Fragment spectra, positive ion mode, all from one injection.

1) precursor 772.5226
[184.0724,100]
[164.0080,54]
[772.5250,37] C45H75NO7P+ precursor
[730.4789,24] C42H69NO7P+ (loss of C3H6)
[185.0813,24] C9H13O4+
[729.4796,22] C43H70O7P+ (loss of C2H5N)
[146.9821,21]
[482.5133,18]
[258.8227,18]
[610.5143,18]
[387.2881,16] C25H39O3+
[147.9917,15]
[631.5118,15]
[577.5188,15] C37H69O4+
[649.5744,14] C44H75NO2+•
[701.6326,14]
[367.3062,14]
[627.5278,13]
[631.5532,13]
[342.3303,13]
[185.1338,12]
[760.5795,12]
Annotation: Ion formula probably C45H75NO7P+. Elutes at 613 s.

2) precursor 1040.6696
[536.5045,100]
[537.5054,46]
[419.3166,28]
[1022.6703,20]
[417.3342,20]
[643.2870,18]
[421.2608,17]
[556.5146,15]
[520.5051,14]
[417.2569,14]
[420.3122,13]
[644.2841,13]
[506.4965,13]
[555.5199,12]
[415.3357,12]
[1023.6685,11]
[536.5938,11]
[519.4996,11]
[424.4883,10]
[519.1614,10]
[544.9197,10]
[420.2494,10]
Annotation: Ion formula probably C52H98NO19+. Elutes at 553 s.

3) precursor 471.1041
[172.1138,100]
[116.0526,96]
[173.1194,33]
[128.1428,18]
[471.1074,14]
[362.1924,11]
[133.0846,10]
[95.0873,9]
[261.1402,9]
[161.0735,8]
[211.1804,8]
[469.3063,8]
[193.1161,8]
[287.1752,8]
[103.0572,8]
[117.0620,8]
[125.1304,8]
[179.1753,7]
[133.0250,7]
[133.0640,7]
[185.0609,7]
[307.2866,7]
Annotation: Low-mass fragments fit 128.1428 C8H18N+. Formula candidates: C19H23N2O10S+ (score 0.17, explains 70%). Elutes at 536 s.

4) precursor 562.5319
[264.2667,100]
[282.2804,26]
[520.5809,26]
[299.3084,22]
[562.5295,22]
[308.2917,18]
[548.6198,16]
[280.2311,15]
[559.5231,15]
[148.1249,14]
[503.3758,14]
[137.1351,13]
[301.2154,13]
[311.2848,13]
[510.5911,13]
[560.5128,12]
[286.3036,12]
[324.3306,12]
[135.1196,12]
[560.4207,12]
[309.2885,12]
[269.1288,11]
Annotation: Ion formula probably C40H68N+. Much of the strong signal is not assigned to this ion. Elutes at 741 s.

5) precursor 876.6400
[534.5242,100] C35H68NO2+
[535.5267,58]
[264.2663,32] C18H34N+
[516.5079,23]
[873.7573,22]
[184.0743,20]
[858.6230,18] C47H88NO12+ (loss of H2O)
[552.5341,13] C35H70NO3+
[395.3551,13] C28H45N+•
[517.5134,10]
[278.2833,10] C19H36N+
[874.7573,10]
[438.5062,10]
[266.2789,10]
[378.2217,10] C28H28N+
[483.3745,9]
[252.2692,9] C17H34N+
[265.2692,9]
[282.1378,9]
[112.0497,9]
[283.2789,9]
[816.6212,9] C45H86NO11+ (loss of C2H4O2)
Annotation: C47H90NO13+; most likely C47H89NO13 as [M+H]+. No structure assigned. Likely class: Sphingolipids. Elutes at 599 s.

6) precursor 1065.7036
[204.0864,100] C8H14NO5+
[520.5081,70]
[366.1398,35] C14H24NO10+
[521.5115,25]
[538.5193,13]
[205.0890,12]
[682.5602,10] C40H76NO7+
[447.3537,9]
[502.4948,9] C34H64NO+
[528.1934,9]
[186.0767,8] C8H12NO4+
[643.2859,7] C26H47N2O16+
[725.5694,7]
[445.3593,6]
[138.0525,6]
[449.3221,6]
[265.2699,6]
[684.5709,5] C40H78NO7+
[446.2769,5]
[522.5165,5]
[206.0861,5]
[616.2267,5]
Annotation: Ion formula probably C54H101N2O18+. The call may need more than this one scan. Elutes at 560 s.
Chance of each structure for C54H100N2O18 [M+H]+: CCCCCCCCCCCCCC=CC(O)C(COC1OC(CO)C(OC2OC(CO)C(O)C(OC3OC(CO)C(O)C(O)C3NC(C)=O)C2O)C(O)C1O)NC(=O)CCCCCCCCCCCCCCC: 10% | GA2 d18:1/16:0, CCCCCCCCCCCCCC=CC(O)C(COC1OC(CO)C(OC2OC(CO)C(OC3OC(CO)C(O)C(O)C3NC(C)=O)C(O)C2O)C(O)C1O)NC(=O)CCCCCCCCCCCCCCC: 9% | not listed: 81%

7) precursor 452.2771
[311.2564,100] C19H35O3+
[313.2706,81] C19H37O3+
[280.2607,31] C18H34NO+
[312.2602,25]
[155.0103,17] C3H8O5P+
[450.2860,13]
[229.0958,12]
[137.1351,11]
[314.2754,10]
[435.1138,10]
[109.1066,9]
[267.0295,9]
[123.1248,9]
[135.1174,9] C10H15+
[258.2541,9]
[121.1001,8] C9H13+
[405.1600,8]
[224.1660,8]
[153.1335,8]
[195.0438,7]
[184.0739,7]
[305.1025,7]
Annotation: Ion formula probably C21H43NO7P+. Likely class: Glycerophospholipids. A better scan would help confirm this. Elutes at 372 s.

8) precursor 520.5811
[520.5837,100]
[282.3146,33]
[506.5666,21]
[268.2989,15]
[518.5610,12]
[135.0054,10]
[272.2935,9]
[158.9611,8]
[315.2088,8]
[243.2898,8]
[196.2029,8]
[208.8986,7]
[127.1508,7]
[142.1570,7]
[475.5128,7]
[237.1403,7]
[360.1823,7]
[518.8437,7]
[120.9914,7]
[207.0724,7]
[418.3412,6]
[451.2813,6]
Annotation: Formula candidates: C36H74N+ (score 0.18, explains 29%). Elutes at 775 s.

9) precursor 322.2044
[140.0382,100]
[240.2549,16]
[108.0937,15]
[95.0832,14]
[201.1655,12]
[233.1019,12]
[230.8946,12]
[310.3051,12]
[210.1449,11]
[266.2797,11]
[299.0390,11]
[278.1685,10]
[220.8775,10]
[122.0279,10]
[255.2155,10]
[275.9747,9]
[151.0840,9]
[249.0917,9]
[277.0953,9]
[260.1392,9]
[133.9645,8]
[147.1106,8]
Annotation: Ion formula probably C15H32NO4S+. Elutes at 338 s.

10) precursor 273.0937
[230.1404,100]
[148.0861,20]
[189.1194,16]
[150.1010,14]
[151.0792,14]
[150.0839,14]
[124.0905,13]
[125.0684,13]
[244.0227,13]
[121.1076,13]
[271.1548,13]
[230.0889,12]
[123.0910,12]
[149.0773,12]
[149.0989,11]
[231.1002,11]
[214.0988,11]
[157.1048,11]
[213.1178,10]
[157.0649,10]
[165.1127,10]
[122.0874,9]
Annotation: Losses from the precursor: HNCO to 230.0889. Low-mass fragments fit 123.0910 C7H11N2+. Elutes at 708 s.

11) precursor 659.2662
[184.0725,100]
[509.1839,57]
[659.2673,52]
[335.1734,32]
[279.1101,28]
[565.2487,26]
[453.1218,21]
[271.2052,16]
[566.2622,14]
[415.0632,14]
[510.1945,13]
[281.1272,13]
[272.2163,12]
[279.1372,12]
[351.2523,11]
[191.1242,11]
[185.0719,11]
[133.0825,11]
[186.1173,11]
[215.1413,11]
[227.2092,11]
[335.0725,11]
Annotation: Unknown. Elutes at 547 s.

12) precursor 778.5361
[184.0724,100]
[146.9801,30]
[723.4944,28] C41H72O8P+ (loss of C3H5N)
[599.4966,18]
[185.0747,17]
[719.4573,9] C41H68O8P+ (loss of C3H9N)
[725.5342,7]
[723.6068,6]
[163.1491,6]
[298.0978,6]
[721.4822,6]
[775.6420,6]
[722.5357,6]
[337.2776,6]
[387.3236,5] C26H43O2+
[146.0925,5]
[185.1233,5]
[186.0847,5]
[268.1742,5]
[538.5856,5]
[222.1378,5]
[224.8362,5]
Annotation: Likely the lipid PC 36:6 (C44H76NO8P, [M+H]+). Elutes at 583 s.

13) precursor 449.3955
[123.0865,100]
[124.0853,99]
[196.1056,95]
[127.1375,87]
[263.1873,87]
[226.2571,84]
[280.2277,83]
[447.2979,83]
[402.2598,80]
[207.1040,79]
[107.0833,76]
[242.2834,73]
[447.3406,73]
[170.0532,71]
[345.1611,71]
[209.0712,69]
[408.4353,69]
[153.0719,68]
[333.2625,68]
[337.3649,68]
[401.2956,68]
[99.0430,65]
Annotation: Ion formula probably C29H53O3+. Much of the strong signal is not assigned to this ion. Elutes at 628 s.

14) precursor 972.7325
[630.6146,100] C42H80NO2+
[631.6200,53]
[264.2697,34]
[632.6243,18]
[612.6123,17]
[120.0826,15]
[338.1064,14] C12H20NO10+
[338.1649,14] C25H22O+•
[955.7267,14] C54H101NO12+•
[631.6760,13] C44H87O+
[204.0827,12]
[605.6861,11]
[265.2649,11]
[333.2748,11]
[630.7242,11]
[957.8138,11]
[282.2756,11]
[447.4469,10]
[337.2084,10]
[580.3215,10]
[104.1071,10] C5H14NO+
[140.0626,10]
Annotation: Likely the lipid Hex2Cer 42:2;O2 (C54H101NO13, [M+H]+). Elutes at 464 s.

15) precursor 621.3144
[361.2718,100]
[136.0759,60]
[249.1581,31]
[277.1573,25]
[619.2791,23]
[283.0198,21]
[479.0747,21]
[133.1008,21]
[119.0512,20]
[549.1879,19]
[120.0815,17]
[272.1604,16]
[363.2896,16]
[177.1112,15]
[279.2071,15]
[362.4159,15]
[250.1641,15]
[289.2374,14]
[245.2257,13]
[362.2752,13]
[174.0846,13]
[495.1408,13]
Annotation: Low-mass fragments fit 136.0759 C8H10NO+, 133.1008 C10H13+. Elutes at 368 s.

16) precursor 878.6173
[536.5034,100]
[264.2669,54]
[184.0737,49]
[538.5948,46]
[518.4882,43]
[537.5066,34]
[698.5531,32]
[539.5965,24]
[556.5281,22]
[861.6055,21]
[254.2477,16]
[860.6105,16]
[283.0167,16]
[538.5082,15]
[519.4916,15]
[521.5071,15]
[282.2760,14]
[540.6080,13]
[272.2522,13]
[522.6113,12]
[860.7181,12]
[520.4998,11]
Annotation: Losses from the precursor: H2O to 860.6105, C6H12O6 to 698.5531. Elutes at 565 s.

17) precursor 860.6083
[518.4933,100] C34H64NO2+
[519.4932,53]
[262.2520,42] C18H32N+
[184.0713,24]
[520.4995,23]
[500.4873,19]
[501.4867,17] C31H65O4+
[264.2644,17]
[522.5965,12] C36H76N+
[177.1164,12]
[283.0217,11]
[185.0765,11]
[366.1339,10] C21H20NO5+
[538.6017,10]
[512.3577,10] C28H50NO7+
[489.8511,10]
[846.5753,9]
[105.0708,9]
[799.5277,9]
[857.5634,9]
[489.4825,9]
[500.2717,9] C21H42NO12+
Annotation: Likely the lipid Hex2Cer 34:2;O2 (C46H85NO13, [M+H]+). Elutes at 537 s.

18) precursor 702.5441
[184.0717,100]
[339.2873,43] C21H39O3+
[340.2901,22]
[561.5190,20] C37H69O3+
[364.2603,17]
[659.2886,16]
[700.5137,15]
[138.0538,14] C7H8NO2+
[204.0828,13]
[423.3361,13]
[563.5438,12]
[562.5179,12] C36H68NO3+
[562.6678,12]
[312.2675,11] C22H34N+
[184.1050,11]
[559.5035,10] C37H67O3+
[699.4816,9]
[186.0768,9]
[279.2686,9] C19H35O+
[395.2419,9]
[250.8013,9]
[185.0772,9]
Annotation: Ion formula probably C39H77NO7P+. A better scan would help confirm this. Elutes at 507 s.

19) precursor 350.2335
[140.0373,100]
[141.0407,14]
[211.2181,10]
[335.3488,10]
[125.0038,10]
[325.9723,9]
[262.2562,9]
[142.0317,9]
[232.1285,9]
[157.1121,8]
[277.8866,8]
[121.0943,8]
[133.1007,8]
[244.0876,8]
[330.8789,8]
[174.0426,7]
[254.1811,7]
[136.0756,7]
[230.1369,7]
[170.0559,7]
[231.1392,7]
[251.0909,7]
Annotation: Low-mass fragments fit 136.0756 C8H10NO+, 133.1007 C10H13+. Formula candidates: C17H36NO4S+ (score 0.17, explains 46%). Elutes at 376 s.

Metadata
Sample origin: Homo sapiens
MS platform: maXis
Study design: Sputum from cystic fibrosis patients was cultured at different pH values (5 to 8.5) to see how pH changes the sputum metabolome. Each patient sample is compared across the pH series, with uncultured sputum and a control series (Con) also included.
Run details: clinical group: cystic fibrosis; treatment: uncultured sputum; material: cystic fibrosis sputum
Study: WinCF pH Experiment Dec 2015
Keywords: Cystic Fibrosis
